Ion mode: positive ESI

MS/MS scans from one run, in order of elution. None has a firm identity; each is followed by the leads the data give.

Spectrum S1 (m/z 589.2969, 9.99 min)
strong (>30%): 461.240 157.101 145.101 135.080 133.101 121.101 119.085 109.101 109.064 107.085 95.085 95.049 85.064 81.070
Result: Low-mass fragments fit 157.101 C12H13+, 145.101 C11H13+, 133.101 C10H13+, 121.101 C9H13+, 119.085 C9H11+, 109.101 C8H13+, 107.085 C8H11+, 95.085 C7H11+, 95.049 C6H7O+, 81.070 C6H9+.

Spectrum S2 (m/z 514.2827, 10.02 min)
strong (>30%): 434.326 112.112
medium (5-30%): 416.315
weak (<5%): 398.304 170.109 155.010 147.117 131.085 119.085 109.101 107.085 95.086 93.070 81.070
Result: Tentative formulas, best first: C26H44NO7S+, score 0.65; C26H46NO5P2+, score 0.10. Under C26H44NO7S+: fragments: 434.326 C26H44NO4+, 416.315 C26H42NO3+, 112.112 C7H14N+. Neutral losses: SO3 to 434.326.

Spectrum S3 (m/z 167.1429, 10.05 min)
strong (>30%): 167.143 [C11H19O+ precursor]
medium (5-30%): 149.132 [C11H17+ (loss of H2O)] 139.111 [C9H15O+ (loss of C2H4)] 125.096 [C8H13O+ (loss of C3H6)] 121.101 [C9H13+ (loss of C2H6O)] 111.080 [C7H11O+ (loss of C4H8)] 109.101 [C8H13+ (loss of C3H6O)] 107.085 [C8H11+ (loss of C3H8O)] 97.065 [C6H9O+ (loss of C5H10)] 93.070 [C7H9+ (loss of C4H10O)] 84.960 81.070 [C6H9+ (loss of C5H10O)]
weak (<5%): 123.117 [C9H15+ (loss of C2H4O)] 95.085 [C7H11+ (loss of C4H8O)]
Result: Ion C11H19O+, likely [M+H]+ of C11H18O; structure open. Confidence 0.81.

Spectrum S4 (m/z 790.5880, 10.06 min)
strong (>30%): 175.133 [C9H19O3+] 117.091 [C6H13O2+]
medium (5-30%): 233.174 [C12H25O4+] 115.075 [C6H11O2+] 99.080 [C6H11O+]
weak (<5%): 448.351 447.346 291.216 184.073 159.138 101.096 [C6H13O+] 97.064 87.044 81.070
Result: Likely CC(O)COC(C)COC(C)COC(C)COC(C)COC(C)COC(C)COC(C)COC(C)COC(C)COC(C)COC(C)COC(C)CO (C39H80O14, [M+NH4]+). Likely class: Organooxygen compounds. Confidence 0.76.
Chance of each structure for C39H80O14 [M+NH4]+: CC(O)COC(C)COC(C)COC(C)COC(C)COC(C)COC(C)COC(C)COC(C)COC(C)COC(C)COC(C)COC(C)CO 0.76 | none of these 0.24

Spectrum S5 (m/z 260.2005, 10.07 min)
strong (>30%): 260.200 [C17H26NO+ precursor] 157.122
medium (5-30%): 242.189 [C17H24N+ (loss of H2O)] 167.143 [C11H19O+ (loss of C6H7N)] 139.112 [C9H15O+] 111.044 107.086 [C8H11+] 94.065 [C6H8N+]
weak (<5%): 204.102 200.143 [C14H18N+ (loss of C3H8O)] 186.091 146.096 [C10H12N+] 125.096 [C8H13O+] 95.085 [C7H11+]
Result: The ion is C17H26NO+. Confidence 0.97.

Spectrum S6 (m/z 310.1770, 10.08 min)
strong (>30%): 310.177 [C18H25NNaO2+ precursor] 165.127 [C11H17O+]
medium (5-30%): 293.211 275.199 269.192 257.190 [C18H25O+ (loss of NNaO)] 147.117 [C11H15+] 140.106 [C8H14NO+] 123.117 [C9H15+] 121.101 [C9H13+] 109.101 [C8H13+] 107.085 [C8H11+] 95.085 [C7H11+] 81.070 [C6H9+]
Result: Best ion formula, uncertain: C18H25NNaO2+. This ion alone may not settle the call. Confidence 0.89.

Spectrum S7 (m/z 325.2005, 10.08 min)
strong (>30%): 237.112 [C13H17O4+ (loss of C5H12O)] 209.117 [C12H17O3+]
medium (5-30%): 293.174 [C17H25O4+ (loss of CH4O)] 269.138 [C14H21O5+ (loss of C4H8)] 191.106 [C12H15O2+] 153.055 [C8H9O3+] 147.117 [C11H15+] 121.101 [C9H13+] 111.044 [C6H7O2+] 109.101 [C8H13+] 107.085 [C8H11+] 95.085 [C7H11+] 93.070 [C7H9+] 81.070 [C6H9+]
Result: Ion C18H29O5+, likely [M+H]+ of C18H28O5; structure open. A better scan would help confirm this. Confidence 0.77.

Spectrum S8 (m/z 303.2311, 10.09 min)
strong (>30%): 303.231 [C20H31O2+ precursor] 285.297 285.184 145.101 [C11H13+] 125.096 [C8H13O+] 121.101 [C9H13+] 119.085 [C9H11+] 109.101 [C8H13+] 107.085 [C8H11+] 105.070 [C8H9+] 95.085 [C7H11+] 81.070 [C6H9+]
medium (5-30%): 199.148 [C15H19+] 159.116 [C12H15+]
Result: The ion is C20H31O2+. Confidence 1.00.

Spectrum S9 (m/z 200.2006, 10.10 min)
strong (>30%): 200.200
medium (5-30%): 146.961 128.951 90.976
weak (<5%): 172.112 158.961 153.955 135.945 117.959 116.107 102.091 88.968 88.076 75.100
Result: Best ion formula, uncertain: C12H26NO+.

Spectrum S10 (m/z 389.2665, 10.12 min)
strong (>30%): 389.267 [C22H38NaO4+ precursor]
medium (5-30%): 371.222 357.205 159.116 [C12H15+] 149.096 [C10H13O+] 145.101 [C11H13+] 133.101 [C10H13+] 121.101 [C9H13+] 119.085 [C9H11+] 109.101 [C8H13+] 107.085 [C8H11+] 95.085 [C7H11+] 93.070 [C7H9+] 81.070 [C6H9+]
Result: Ion C22H38NaO4+, likely [M+Na]+ of C22H38O4; structure open. This ion alone may not settle the call. Confidence 0.79.

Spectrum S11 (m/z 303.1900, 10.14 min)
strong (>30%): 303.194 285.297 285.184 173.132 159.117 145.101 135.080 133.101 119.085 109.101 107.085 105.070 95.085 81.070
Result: Low-mass fragments fit 173.132 C13H17+, 159.117 C12H15+, 145.101 C11H13+, 133.101 C10H13+, 119.085 C9H11+, 109.101 C8H13+, 107.085 C8H11+, 105.070 C8H9+, 95.085 C7H11+, 81.070 C6H9+.

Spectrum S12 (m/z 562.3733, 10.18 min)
strong (>30%): 562.373 [C32H52NO7+ precursor] 104.107 [C5H14NO+]
medium (5-30%): 132.102 [C6H14NO2+]
weak (<5%): 86.096 81.070
Result: Tentatively LDGCC 22:6, CCC=CCC=CCC=CCC=CCC=CCC=CCCC(=O)OCC(O)COC(OCC[N+](C)(C)C)C(=O)[O-] or a related isomer (C32H51NO7, [M+H]+). Likely class: Glycerolipids. Confidence 0.67.
Chance of each structure for C32H51NO7 [M+H]+: LDGCC 22:6, CCC=CCC=CCC=CCC=CCC=CCC=CCCC(=O)OCC(O)COC(OCC[N+](C)(C)C)C(=O)[O-] 0.67 | CCC=CCC=CCC=CCC=CCC=CCC=CCCC(=O)OC(CO)COC(OCC[N+](C)(C)C)C(=O)[O-] (in silico) 0.03 | none of these 0.30

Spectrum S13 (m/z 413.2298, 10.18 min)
strong (>30%): 145.101 [C11H13+] 133.101 [C10H13+] 115.075 [C6H11O2+] 109.101 [C8H13+] 107.085 [C8H11+] 95.085 [C7H11+] 93.070 [C7H9+] 81.070 [C6H9+]
medium (5-30%): 173.096 [C12H13O+] 159.117 [C12H15+] 121.101 [C9H13+] 119.085 [C9H11+] 105.070 [C8H9+] 85.065 [C5H9O+]
Result: Ion C18H38O8P+, likely [M+H]+ of C18H37O8P; structure open. A better scan would help confirm this. Confidence 0.74.
Chance of each structure for C18H37O8P [M+H]+: CCCCOCCOP(=O)(OCCOCCCC)OCC(=O)OCCCC (in silico) 0.12 | none of these 0.88

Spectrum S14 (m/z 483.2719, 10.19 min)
strong (>30%): 311.257 [C19H35O3+]
medium (5-30%): 483.268 [C22H44O9P+ precursor] 135.117 [C10H15+] 133.101 [C10H13+] 125.059 [C7H9O2+] 121.101 [C9H13+] 109.101 [C8H13+] 107.085 [C8H11+] 97.101 [C7H13+] 95.085 [C7H11+] 93.070 [C7H9+] 83.085 [C6H11+] 81.070 [C6H9+]
weak (<5%): 111.117 [C8H15+]
Result: Ion C22H44O9P+, likely [M+H]+ of C22H43O9P; structure open. Likely class: Glycerophospholipids. Confidence 0.96.

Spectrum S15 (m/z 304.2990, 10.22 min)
strong (>30%): 304.299 [C21H38N+ precursor] 91.054 [C7H7+]
medium (5-30%): 212.237 [C14H30N+ (loss of C7H8)]
weak (<5%): 287.199 268.168 85.065 80.049 [C5H6N+]
Result: Ion C21H38N+, likely [M]+ of C21H38N; structure open. Confidence 0.83.
Chance of each structure for C21H38N [M]+: Benzododecinium, CCCCCCCCCCCC[N+](C)(C)Cc1ccccc1 0.30 | benzyl-dodecan-2-yl-dimethylazanium, CCCCCCCCCCC(C)[N+](C)(C)Cc1ccccc1 0.05 | none of these 0.65
